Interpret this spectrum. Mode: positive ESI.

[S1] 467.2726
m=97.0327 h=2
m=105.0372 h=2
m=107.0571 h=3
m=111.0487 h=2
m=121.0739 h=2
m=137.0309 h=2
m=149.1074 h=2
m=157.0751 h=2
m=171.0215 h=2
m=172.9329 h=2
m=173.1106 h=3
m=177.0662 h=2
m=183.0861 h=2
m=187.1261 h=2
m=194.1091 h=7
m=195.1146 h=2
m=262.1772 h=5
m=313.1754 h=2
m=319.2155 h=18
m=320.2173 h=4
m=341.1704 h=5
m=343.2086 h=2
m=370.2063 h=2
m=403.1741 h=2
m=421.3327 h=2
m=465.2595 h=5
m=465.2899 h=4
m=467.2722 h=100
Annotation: By mass alone: 149.1074 C9H13N2+. Eluted at 5.3 min.

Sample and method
Organism or sample type: Sarcophyton glaucum
MS platform: maXis
Run details: method: C18 reverse phase, ESI positive, maXis; material: soft coral crude extract; latitude and longitude as deposited: 7.27 N, 134.53 E; extract: dichloromethane-methanol (1:1); setting: Short Drop-Off; strain: S. glaucum clade F
Project: Sarcophyton coral samples from Palau
